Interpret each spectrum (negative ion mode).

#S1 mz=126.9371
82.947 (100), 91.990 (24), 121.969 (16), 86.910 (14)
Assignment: Likely inorganic or metal-containing ion. (p = 0.65). It comes off at 372 s. Energy setting: 53.

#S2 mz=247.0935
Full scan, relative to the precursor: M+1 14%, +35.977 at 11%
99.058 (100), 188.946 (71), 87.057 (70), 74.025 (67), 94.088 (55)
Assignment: The ion is C9H15N2O6-. A better scan would help confirm this. It comes off at 375 s. Energy setting: 53.

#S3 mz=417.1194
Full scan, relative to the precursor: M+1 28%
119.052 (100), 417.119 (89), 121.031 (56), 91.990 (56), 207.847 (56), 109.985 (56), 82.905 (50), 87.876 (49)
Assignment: Tentative composition C21H21O9-. It comes off at 375 s. Energy setting: 53.

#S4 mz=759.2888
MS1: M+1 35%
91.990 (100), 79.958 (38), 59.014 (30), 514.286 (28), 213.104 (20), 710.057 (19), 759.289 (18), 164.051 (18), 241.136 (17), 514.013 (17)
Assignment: By mass alone: 59.014 C2H3O2-. Formula candidates: C46H42F3N2O3S- 0.10. It comes off at 375 s. Energy setting: 53.

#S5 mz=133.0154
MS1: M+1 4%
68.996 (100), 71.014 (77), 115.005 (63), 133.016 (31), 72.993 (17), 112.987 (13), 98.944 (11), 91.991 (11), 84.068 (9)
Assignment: Tentative composition C5HN4O-. A better scan would help confirm this. It comes off at 378 s. Energy setting: 53.

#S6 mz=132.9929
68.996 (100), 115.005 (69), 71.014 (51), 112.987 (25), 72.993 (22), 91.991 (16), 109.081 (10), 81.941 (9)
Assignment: By mass alone: 71.014 C3H3O2-. The spectrum may be mixed. It comes off at 378 s. Energy setting: 53.

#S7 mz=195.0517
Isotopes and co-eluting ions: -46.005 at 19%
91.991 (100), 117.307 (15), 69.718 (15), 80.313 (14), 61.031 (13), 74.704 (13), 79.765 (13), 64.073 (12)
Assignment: Tentative composition C6H11O7-. A better scan would help confirm this. (p = 0.76). It comes off at 378 s. Energy setting: 53.

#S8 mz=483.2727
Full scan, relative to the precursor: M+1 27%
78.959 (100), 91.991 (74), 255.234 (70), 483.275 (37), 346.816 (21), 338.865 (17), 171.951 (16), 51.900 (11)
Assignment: Tentatively the lipid LPG 16:0 (C22H45O9P, [M-H]-). A better scan would help confirm this. (p = 0.52). It comes off at 382 s. Energy setting: 53.
Annotated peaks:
  78.959 O3P-
  255.234 C16H31O2-
  483.275 C22H44O9P- (precursor)

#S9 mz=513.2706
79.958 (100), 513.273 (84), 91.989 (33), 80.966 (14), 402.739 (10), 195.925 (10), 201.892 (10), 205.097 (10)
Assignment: Tentative composition C26H42NO7S-. The selected precursor is its M+1 isotope peak. (p = 0.54). It comes off at 382 s. Energy setting: 53.

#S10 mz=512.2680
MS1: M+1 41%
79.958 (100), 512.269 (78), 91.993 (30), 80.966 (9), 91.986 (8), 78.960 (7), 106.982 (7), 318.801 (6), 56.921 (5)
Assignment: Likely formula C26H43NO7S ([M-H]-, ion C26H42NO7S-). Likely class: Steroids and steroid derivatives. A better scan would help confirm this. (p = 0.85). It comes off at 388 s. Energy setting: 53.
Candidates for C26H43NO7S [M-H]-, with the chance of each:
  CC(C=CC(=O)NCCS(=O)(=O)O)C1CCC2C3C(O)C(O)C4CC(O)CCC4(C)C3CCC12C: 0.12
  CC(CCC(=O)NCCS(=O)(=O)O)C1CCC2C3C(O)C=C4CC(O)CCC4(C)C3CC(O)C12C (in silico): 0.03
  none of these: 0.85
Annotated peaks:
  80.966 HO3S-
  106.982 C2H3O3S-
  512.269 C26H42NO7S- (precursor)

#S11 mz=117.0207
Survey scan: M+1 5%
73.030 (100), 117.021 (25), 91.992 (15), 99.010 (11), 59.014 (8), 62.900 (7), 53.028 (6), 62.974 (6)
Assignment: Precursor loses H2O to 99.010. By mass alone: 73.030 C3H5O2-, 59.014 C2H3O2-. It comes off at 391 s. Energy setting: 53.

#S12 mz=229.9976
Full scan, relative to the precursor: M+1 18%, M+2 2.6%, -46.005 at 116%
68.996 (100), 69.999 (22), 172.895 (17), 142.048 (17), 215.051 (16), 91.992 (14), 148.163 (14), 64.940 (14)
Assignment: The ion is C4H3F6O4-. The selected precursor is its M+1 isotope peak. (p = 0.93). It comes off at 395 s. Energy setting: 53.

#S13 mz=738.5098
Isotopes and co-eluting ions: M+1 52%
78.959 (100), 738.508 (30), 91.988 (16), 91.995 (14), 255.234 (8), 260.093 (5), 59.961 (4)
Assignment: Tentative composition C41H73NO8P-. A better scan would help confirm this. (p = 0.81). It comes off at 398 s. Energy setting: 53.
Annotated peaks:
  78.959 O3P-
  260.093 C14H14NO4-
  738.508 C41H73NO8P- (precursor)

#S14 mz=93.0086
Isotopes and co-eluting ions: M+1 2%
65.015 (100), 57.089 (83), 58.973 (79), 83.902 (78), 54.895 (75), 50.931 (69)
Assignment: Likely inorganic or metal-containing ion. (p = 0.65). It comes off at 405 s. Energy setting: 53.

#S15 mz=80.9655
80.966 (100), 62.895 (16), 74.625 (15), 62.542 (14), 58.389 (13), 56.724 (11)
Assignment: Tentative composition HO3S-. Possibly formed in the source. The spectrum may be mixed. It comes off at 405 s. Energy setting: 53.

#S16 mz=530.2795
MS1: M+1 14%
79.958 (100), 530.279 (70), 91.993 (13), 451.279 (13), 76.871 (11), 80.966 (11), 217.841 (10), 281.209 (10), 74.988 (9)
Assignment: Likely formula C26H45NO8S ([M-H]-, ion C26H44NO8S-). Likely class: Steroids and steroid derivatives. A better scan would help confirm this. (p = 0.77). It comes off at 406 s. Energy setting: 53.
Annotated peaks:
  80.966 HO3S-
  530.279 C26H44NO8S- (precursor)

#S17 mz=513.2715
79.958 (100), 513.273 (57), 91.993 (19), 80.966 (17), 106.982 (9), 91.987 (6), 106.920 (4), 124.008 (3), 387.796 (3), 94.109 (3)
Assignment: Tentative composition C26H42NO7S-. The selected precursor is its M+1 isotope peak. (p = 0.65). It comes off at 415 s. Energy setting: 53.

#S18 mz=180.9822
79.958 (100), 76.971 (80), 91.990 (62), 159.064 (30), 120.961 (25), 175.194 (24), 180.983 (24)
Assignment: Likely inorganic or metal-containing ion. (p = 0.80). It comes off at 416 s. Energy setting: 53.

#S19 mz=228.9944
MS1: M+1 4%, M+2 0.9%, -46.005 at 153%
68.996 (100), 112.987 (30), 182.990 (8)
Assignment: Tentative composition C4H3F6O4-. (p = 0.84). It comes off at 418 s. Energy setting: 53.
Annotated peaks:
  68.996 CF3-
  182.990 C3HF6O2- loss of CH2O2

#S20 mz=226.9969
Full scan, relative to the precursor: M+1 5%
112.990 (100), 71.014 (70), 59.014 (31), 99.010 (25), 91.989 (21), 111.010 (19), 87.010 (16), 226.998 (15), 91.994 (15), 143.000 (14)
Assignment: By mass alone: 71.014 C3H3O2-, 59.014 C2H3O2-. It comes off at 418 s. Energy setting: 53.

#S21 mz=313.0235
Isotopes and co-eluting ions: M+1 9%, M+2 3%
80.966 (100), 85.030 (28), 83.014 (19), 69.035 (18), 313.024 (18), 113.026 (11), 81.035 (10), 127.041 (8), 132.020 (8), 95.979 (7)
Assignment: By mass alone: 83.014 C4H3O2-, 81.035 C5H5O-, 69.035 C4H5O-. Formula candidates: C9H13O10S- 0.38. It comes off at 419 s. Energy setting: 53.

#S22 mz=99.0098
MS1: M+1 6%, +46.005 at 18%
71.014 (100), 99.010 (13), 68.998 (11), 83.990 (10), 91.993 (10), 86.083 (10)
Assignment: Precursor loses CO to 71.014, CH2O to 68.998. By mass alone: 71.014 C3H3O2-. It comes off at 421 s. Energy setting: 53.

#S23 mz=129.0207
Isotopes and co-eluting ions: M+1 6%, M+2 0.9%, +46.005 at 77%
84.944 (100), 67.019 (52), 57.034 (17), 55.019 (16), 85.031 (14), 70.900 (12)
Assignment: Precursor loses CO2 to 85.031. By mass alone: 67.019 C4H3O-, 57.034 C3H5O-, 55.019 C3H3O-. It comes off at 421 s. Energy setting: 53.

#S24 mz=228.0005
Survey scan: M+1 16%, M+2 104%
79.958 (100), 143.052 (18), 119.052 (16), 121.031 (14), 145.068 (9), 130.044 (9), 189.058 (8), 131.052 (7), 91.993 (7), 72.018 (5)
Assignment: Formula candidates: C5H10NO5S2- 0.11. It comes off at 422 s. Energy setting: 53.

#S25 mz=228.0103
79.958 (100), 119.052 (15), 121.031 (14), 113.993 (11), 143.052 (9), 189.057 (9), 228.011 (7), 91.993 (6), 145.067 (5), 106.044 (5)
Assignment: Likely multiply charged ion. Another ion of the same compound would help confirm this. (p = 0.90) The spectrum may be mixed. It comes off at 422 s. Energy setting: 53.

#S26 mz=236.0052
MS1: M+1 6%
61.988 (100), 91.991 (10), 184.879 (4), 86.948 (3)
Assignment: Formula candidates: C6H6NO9- 0.44; C7H10NO4S2- 0.11. It comes off at 422 s. Energy setting: 53.

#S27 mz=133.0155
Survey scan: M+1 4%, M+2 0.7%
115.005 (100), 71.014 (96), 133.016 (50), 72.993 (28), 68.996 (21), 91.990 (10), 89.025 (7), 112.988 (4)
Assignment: Tentative composition C5HN4O-. A better scan would help confirm this. It comes off at 424 s. Energy setting: 53.

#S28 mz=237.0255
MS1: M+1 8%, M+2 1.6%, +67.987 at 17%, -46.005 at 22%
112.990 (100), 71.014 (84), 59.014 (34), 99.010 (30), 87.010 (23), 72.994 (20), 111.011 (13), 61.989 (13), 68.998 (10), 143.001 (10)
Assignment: Tentative composition C7H9O9-. Another ion of the same compound would help confirm this. (p = 0.61). It comes off at 425 s. Energy setting: 53.
Annotated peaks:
  59.014 C2H3O2-
  68.998 C3HO2-
  71.014 C3H3O2-
  72.994 C2HO3-
  87.010 C3H3O3-
  99.010 C4H3O3-

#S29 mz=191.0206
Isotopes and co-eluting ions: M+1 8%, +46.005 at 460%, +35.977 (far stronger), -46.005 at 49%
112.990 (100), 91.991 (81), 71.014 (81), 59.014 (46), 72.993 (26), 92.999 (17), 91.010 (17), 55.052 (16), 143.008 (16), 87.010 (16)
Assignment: By mass alone: 72.993 C2HO3-, 71.014 C3H3O2-, 59.014 C2H3O2-. It comes off at 425 s. Energy setting: 53.

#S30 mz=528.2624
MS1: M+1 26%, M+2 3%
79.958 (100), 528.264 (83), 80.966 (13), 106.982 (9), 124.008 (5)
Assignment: Formula candidates: C26H42NO8S- 0.10. It comes off at 425 s. Energy setting: 53.

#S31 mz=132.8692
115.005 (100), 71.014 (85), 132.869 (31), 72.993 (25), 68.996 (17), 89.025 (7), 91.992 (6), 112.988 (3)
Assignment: No confident match or formula. The spectrum may be mixed. It comes off at 425 s. Energy setting: 53.

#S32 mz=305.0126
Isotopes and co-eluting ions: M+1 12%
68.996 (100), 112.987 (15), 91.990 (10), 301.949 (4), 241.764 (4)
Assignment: Likely formula C6H8O7 ([M+CF3COO]-, ion C8H8F3O9-). Another ion of the same compound would help confirm this. (p = 0.80). It comes off at 425 s. Energy setting: 53.
Annotated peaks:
  68.996 CF3-

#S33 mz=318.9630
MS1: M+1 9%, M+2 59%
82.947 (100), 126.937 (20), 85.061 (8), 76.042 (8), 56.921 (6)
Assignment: Likely inorganic or metal-containing ion. (p = 0.65). It comes off at 425 s. Energy setting: 53.

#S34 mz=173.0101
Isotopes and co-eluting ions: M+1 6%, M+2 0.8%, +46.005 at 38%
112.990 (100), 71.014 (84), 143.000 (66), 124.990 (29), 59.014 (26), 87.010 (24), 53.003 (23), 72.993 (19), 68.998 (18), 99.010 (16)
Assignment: Precursor loses CH2O to 143.000, C2H4O2 to 112.990, C2H2O3 to 99.010, C3H2O3 to 87.010. By mass alone: 72.993 C2HO3-, 71.014 C3H3O2-, 59.014 C2H3O2-. It comes off at 428 s. Energy setting: 53.

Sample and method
Organism: Mus musculus
MS platform: Thermo Q Exactive Orbitrap
Preparation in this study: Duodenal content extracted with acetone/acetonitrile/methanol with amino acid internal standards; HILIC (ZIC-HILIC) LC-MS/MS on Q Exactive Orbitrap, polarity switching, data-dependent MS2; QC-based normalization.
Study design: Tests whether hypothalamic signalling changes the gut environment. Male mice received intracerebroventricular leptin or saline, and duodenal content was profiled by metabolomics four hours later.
Sample: material: duodenum intestinal content; dose: 3 µg per mouse; treatment: intracerebroventricular leptin; time: 4 h after injection
Data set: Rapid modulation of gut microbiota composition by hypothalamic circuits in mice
